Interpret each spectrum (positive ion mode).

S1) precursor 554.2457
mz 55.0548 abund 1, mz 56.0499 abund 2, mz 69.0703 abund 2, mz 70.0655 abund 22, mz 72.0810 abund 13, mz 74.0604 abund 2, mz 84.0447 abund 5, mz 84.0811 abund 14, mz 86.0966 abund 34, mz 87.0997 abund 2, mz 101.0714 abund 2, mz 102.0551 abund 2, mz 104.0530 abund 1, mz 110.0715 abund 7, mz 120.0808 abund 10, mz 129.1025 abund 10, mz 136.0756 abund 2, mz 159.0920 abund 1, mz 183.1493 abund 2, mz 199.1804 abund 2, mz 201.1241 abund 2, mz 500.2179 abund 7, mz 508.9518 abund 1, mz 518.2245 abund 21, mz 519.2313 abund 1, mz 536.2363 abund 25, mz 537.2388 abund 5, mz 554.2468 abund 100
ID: Precursor loses H2O to 536.2363, 2 H2O to 518.2245. By mass alone: 120.0808 C8H10N+, 86.0966 C5H12N+, 84.0811 C5H10N+, 72.0810 C4H10N+, 70.0655 C4H8N+. Commonly read as 120.0808 (phenylalanine immonium), 86.0966 (leucine or isoleucine immonium), 84.0811 (lysine or pipecolate immonium), though other structures fit. Ranked ion formulas (unconfirmed): C24H36N5O10+ (score 0.24, explains 89%). Observed at 3.7 min.

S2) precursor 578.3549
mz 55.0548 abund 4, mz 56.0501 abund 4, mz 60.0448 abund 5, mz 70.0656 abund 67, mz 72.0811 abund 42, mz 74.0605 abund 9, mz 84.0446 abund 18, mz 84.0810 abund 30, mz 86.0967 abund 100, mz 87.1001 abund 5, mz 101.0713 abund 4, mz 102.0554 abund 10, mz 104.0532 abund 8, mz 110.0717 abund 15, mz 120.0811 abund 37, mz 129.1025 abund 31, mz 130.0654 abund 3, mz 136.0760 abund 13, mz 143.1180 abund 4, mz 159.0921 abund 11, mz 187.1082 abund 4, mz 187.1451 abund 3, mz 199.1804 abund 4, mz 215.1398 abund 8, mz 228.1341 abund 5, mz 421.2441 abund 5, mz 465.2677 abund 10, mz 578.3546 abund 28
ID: C27H49N5NaO7+; most likely C27H49N5O7 as [M+Na]+. No structure assigned. Class: Polypeptides. Another ion of the same compound would help confirm this. Estimated probability 0.87. Observed at 3.5 min.

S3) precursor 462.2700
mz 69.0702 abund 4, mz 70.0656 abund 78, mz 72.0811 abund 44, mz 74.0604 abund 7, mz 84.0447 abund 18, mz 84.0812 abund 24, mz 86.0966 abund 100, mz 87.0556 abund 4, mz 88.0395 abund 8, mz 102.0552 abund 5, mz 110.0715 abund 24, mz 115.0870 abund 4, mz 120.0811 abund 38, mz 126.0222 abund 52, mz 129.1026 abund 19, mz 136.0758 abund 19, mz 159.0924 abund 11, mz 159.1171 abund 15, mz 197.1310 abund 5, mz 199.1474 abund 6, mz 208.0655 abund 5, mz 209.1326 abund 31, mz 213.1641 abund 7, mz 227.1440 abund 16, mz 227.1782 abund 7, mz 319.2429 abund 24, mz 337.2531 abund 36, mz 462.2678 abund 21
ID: By mass alone: 120.0811 C8H10N+, 86.0966 C5H12N+, 84.0812 C5H10N+, 72.0811 C4H10N+, 70.0656 C4H8N+. Commonly read as 120.0811 (phenylalanine immonium), 86.0966 (leucine or isoleucine immonium), 84.0812 (lysine or pipecolate immonium), though other structures fit. Observed at 3.4 min.

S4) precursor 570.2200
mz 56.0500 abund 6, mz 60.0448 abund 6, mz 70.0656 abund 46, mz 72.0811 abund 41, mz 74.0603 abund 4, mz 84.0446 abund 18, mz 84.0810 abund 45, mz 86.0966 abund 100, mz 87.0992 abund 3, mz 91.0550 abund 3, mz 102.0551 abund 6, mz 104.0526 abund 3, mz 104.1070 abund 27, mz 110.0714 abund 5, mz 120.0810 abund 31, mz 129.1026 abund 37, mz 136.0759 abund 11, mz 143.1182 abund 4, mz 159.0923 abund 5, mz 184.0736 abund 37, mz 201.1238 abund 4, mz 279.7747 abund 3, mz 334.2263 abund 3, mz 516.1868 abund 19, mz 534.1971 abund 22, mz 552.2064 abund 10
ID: By mass alone: 120.0810 C8H10N+, 86.0966 C5H12N+, 84.0810 C5H10N+, 72.0811 C4H10N+, 70.0656 C4H8N+. Commonly read as 120.0810 (phenylalanine immonium), 84.0810 (lysine or pipecolate immonium), 70.0656 (proline immonium), though other structures fit. Observed at 3.7 min.

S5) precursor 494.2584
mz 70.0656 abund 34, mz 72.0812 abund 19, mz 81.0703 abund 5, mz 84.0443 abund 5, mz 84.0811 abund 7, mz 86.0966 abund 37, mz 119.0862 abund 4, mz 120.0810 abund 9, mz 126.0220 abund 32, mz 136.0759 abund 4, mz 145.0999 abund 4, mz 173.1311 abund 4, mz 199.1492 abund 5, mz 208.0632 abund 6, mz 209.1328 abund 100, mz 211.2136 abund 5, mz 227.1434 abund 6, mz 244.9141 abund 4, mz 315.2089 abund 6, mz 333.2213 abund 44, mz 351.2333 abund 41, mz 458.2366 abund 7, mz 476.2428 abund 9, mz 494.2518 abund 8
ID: Assigned ions: 351.2333 C24H31O2+, 333.2213 C24H29O+, 209.1328 C16H17+, 86.0966 C5H12N+. Best ion formula, uncertain: C26H40NO6S+. Class: Steroids and steroid derivatives. Estimated probability 0.58. Observed at 3.8 min.

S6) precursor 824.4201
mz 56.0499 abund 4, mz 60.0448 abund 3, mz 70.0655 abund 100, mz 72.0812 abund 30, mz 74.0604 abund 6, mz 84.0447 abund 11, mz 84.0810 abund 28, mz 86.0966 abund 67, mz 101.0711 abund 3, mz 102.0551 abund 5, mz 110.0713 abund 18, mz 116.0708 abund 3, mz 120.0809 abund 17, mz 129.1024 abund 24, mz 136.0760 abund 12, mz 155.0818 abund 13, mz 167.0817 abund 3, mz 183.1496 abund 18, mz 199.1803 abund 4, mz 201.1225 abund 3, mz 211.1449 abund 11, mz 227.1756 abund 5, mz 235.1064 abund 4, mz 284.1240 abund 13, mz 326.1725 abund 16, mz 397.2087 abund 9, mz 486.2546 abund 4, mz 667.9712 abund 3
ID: Fragment formulas: 86.0966 C5H12N+, 72.0812 C4H10N+, 70.0655 C4H8N+. Best ion formula, uncertain: C41H58N7O11+. Estimated probability 0.69. Observed at 3.6 min.

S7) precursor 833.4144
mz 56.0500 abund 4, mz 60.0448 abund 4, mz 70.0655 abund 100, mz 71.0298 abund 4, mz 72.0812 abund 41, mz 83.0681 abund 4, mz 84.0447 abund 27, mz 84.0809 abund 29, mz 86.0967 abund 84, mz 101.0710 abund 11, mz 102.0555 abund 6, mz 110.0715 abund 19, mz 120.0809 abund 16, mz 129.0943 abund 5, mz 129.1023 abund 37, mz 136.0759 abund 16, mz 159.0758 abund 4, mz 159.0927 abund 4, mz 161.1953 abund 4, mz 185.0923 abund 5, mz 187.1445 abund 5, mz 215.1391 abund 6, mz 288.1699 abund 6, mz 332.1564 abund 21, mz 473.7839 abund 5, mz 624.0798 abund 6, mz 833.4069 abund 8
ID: By mass alone: 86.0967 C5H12N+, 84.0809 C5H10N+, 84.0447 C4H6NO+, 72.0812 C4H10N+, 70.0655 C4H8N+. Commonly read as 86.0967 (leucine or isoleucine immonium), 84.0809 (lysine or pipecolate immonium), 84.0447 (glutamate or glutamine fragment), though other structures fit. Observed at 3.5 min.

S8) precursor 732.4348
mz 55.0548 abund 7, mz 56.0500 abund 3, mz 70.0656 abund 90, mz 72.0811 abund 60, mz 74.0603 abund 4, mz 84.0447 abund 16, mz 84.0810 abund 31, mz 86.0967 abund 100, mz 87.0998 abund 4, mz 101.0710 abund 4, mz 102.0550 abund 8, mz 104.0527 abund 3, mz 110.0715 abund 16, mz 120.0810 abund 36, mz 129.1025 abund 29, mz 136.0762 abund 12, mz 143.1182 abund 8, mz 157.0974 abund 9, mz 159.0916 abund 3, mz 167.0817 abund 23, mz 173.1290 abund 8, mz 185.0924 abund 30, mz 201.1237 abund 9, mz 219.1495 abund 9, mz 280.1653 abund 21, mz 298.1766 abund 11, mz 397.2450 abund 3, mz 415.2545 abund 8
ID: By mass alone: 120.0810 C8H10N+, 86.0967 C5H12N+, 84.0810 C5H10N+, 72.0811 C4H10N+, 70.0656 C4H8N+. Commonly read as 120.0810 (phenylalanine immonium), 86.0967 (leucine or isoleucine immonium), 84.0810 (lysine or pipecolate immonium), though other structures fit. Observed at 3.6 min.

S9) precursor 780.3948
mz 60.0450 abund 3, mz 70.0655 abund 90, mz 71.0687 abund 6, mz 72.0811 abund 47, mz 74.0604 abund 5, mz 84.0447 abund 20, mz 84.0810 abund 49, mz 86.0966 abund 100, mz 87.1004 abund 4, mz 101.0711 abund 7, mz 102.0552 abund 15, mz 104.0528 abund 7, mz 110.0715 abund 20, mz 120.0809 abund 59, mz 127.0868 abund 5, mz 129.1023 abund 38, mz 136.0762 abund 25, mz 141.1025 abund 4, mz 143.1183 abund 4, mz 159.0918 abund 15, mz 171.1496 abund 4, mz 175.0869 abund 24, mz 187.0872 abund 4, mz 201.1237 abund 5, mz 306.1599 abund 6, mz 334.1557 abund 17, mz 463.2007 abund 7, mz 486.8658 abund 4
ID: By mass alone: 120.0809 C8H10N+, 86.0966 C5H12N+, 84.0810 C5H10N+, 72.0811 C4H10N+, 70.0655 C4H8N+. Commonly read as 120.0809 (phenylalanine immonium), 86.0966 (leucine or isoleucine immonium), 84.0810 (lysine or pipecolate immonium), though other structures fit. Observed at 3.5 min.

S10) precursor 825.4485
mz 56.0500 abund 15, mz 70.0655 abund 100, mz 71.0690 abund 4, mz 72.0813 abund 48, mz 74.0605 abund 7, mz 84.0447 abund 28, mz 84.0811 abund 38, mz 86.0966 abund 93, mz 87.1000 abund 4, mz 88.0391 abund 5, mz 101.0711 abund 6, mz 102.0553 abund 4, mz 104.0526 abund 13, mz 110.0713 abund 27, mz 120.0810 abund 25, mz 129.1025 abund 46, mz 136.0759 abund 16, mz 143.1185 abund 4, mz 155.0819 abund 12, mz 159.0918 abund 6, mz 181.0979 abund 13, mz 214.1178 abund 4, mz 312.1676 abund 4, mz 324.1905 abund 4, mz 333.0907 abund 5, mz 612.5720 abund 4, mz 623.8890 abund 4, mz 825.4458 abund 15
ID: Best ion formula, uncertain: C41H61N8O10+. This scan alone may not settle the call. Estimated probability 0.70. Observed at 3.7 min.

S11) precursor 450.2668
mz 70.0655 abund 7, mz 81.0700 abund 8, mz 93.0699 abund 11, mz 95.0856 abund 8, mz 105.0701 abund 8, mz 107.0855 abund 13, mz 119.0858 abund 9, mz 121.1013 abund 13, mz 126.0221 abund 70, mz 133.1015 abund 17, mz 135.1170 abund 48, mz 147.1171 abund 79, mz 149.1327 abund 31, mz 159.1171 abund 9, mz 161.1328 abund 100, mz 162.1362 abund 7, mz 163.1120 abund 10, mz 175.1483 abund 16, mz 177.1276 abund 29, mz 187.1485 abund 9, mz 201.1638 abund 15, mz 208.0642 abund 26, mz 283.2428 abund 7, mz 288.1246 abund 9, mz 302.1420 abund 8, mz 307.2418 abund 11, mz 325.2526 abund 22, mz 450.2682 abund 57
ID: Fragments: 161.1328 C12H17+, 147.1171 C11H15+. Tentatively CC(CC(=O)NCCS(=O)(=O)O)C1CCC2C3C(O)CC4CC(O)CCC4(C)C3CCC12C or a related isomer (C25H43NO6S, [M+H-2H2O]+). Class: Steroids and steroid derivatives. Estimated probability 0.68. Observed at 3.8 min.

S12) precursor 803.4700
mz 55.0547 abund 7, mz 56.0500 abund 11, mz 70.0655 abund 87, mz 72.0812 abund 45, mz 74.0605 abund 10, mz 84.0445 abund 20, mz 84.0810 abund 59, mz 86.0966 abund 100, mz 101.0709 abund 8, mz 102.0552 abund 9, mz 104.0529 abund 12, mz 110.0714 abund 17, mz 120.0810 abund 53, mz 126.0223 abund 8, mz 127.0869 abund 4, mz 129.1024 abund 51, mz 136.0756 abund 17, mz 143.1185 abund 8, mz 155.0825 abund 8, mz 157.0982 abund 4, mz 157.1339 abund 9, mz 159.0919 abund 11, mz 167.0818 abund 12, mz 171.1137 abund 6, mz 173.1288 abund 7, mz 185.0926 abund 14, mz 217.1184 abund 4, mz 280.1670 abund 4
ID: By mass alone: 120.0810 C8H10N+, 86.0966 C5H12N+, 84.0810 C5H10N+, 72.0812 C4H10N+, 70.0655 C4H8N+. Commonly read as 120.0810 (phenylalanine immonium), 86.0966 (leucine or isoleucine immonium), 84.0810 (lysine or pipecolate immonium), though other structures fit. Observed at 3.7 min.

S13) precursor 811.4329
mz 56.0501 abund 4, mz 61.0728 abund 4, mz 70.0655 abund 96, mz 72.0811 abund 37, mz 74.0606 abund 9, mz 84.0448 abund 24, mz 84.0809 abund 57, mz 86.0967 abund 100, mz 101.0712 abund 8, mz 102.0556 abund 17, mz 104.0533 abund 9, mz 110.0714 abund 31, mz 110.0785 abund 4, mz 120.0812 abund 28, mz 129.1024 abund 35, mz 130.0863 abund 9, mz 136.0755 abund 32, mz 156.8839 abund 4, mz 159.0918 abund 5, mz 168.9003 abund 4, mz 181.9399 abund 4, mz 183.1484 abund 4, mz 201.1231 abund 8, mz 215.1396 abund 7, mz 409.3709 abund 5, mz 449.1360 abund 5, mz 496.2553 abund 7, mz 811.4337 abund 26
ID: C38H60N8NaO10+; most likely C38H60N8O10 as [M+Na]+. No structure assigned. Class: Polypeptides. Another ion of the same compound would help confirm this. Estimated probability 0.87. Observed at 3.4 min.

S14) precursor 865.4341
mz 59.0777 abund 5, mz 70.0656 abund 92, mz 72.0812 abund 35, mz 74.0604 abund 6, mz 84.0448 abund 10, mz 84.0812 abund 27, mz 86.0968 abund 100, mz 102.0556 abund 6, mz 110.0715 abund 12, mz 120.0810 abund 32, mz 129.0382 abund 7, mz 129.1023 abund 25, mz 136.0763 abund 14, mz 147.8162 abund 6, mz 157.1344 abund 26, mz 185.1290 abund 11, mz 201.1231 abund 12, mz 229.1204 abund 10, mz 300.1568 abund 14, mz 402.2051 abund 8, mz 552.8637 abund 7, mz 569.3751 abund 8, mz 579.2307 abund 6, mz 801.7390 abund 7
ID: Assigned ions: 120.0810 C8H10N+, 86.0968 C5H12N+, 72.0812 C4H10N+, 70.0656 C4H8N+. Best ion formula, uncertain: C39H61N8O14+. Estimated probability 0.55. Observed at 3.4 min.

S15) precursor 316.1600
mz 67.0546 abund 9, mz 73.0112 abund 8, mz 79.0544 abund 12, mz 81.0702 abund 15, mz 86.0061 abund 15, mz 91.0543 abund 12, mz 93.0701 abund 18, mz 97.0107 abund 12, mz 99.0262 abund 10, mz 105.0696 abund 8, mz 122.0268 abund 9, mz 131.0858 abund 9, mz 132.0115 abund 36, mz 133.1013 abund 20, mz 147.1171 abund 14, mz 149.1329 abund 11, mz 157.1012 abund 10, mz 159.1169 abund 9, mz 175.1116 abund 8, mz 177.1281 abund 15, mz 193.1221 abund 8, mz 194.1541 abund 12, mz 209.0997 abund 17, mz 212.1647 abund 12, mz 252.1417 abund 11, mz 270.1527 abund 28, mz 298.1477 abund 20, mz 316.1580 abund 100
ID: Assigned ions: 270.1527 C14H24NO2S+, 132.0115 C4H6NO2S+. Best ion formula, uncertain: C15H26NO4S+. Estimated probability 0.79. Observed at 3.7 min.

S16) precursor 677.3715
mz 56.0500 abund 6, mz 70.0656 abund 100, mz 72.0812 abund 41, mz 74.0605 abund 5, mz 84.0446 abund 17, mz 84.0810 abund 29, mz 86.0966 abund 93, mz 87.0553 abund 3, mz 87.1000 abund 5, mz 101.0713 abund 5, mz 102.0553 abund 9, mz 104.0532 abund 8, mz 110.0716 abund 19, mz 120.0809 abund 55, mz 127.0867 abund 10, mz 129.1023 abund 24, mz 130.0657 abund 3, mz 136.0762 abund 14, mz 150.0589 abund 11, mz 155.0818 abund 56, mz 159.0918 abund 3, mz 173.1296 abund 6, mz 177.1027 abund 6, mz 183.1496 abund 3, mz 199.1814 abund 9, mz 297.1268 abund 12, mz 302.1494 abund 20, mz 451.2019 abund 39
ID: Assigned ions: 155.0818 C7H11N2O2+, 120.0809 C8H10N+, 86.0966 C5H12N+, 70.0656 C4H8N+. Best ion formula, uncertain: C33H53N6O7S+. Estimated probability 0.62. Observed at 3.6 min.

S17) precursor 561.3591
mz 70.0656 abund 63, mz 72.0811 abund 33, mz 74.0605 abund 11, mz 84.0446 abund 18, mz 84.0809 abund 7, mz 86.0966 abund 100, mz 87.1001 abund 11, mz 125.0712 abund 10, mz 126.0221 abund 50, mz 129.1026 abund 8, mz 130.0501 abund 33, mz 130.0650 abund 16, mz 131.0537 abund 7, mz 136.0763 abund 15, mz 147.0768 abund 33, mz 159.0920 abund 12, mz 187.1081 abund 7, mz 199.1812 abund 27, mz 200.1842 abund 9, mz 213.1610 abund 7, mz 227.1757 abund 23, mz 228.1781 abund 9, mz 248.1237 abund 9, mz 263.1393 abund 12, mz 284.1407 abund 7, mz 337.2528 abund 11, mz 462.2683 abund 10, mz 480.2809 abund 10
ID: By mass alone: 147.0768 C5H11N2O3+, 130.0501 C5H8NO3+, 86.0966 C5H12N+, 72.0811 C4H10N+, 70.0656 C4H8N+. Commonly read as 86.0966 (leucine or isoleucine immonium), 70.0656 (proline immonium), though other structures fit. Observed at 3.8 min.

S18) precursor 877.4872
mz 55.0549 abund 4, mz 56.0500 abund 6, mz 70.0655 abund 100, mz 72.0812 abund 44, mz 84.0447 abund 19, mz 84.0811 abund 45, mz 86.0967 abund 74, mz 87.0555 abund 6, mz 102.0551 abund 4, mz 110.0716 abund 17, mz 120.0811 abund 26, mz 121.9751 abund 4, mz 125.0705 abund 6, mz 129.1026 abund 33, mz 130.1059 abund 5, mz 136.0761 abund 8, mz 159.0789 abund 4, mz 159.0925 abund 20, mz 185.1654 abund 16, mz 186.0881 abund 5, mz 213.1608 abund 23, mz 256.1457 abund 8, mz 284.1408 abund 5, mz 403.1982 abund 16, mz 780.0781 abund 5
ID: By mass alone: 120.0811 C8H10N+, 86.0967 C5H12N+, 84.0811 C5H10N+, 72.0812 C4H10N+, 70.0655 C4H8N+. Commonly read as 120.0811 (phenylalanine immonium), 86.0967 (leucine or isoleucine immonium), 84.0811 (lysine or pipecolate immonium), though other structures fit. Observed at 3.6 min.

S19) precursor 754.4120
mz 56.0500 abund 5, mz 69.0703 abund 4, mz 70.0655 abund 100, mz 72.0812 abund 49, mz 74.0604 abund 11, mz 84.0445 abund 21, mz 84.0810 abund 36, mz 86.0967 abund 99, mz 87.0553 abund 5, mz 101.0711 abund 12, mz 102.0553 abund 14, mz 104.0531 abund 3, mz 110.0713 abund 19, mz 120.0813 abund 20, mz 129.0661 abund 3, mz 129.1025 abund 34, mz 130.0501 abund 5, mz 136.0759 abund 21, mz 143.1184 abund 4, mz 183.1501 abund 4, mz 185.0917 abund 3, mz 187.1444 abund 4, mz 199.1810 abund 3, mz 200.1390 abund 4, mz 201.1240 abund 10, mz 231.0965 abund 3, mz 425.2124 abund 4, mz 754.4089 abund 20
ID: C36H57N7NaO9+; most likely C36H57N7O9 as [M+Na]+. No structure assigned. Another ion of the same compound would help confirm this. Estimated probability 0.84. Observed at 3.5 min.

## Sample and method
Source: Mus musculus
MS platform: Q Exactive
Preparation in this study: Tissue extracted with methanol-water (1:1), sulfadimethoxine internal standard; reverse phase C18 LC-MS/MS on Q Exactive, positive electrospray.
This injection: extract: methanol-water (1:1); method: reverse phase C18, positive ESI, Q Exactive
Title: ABX 3D Mouse Plates 1-16
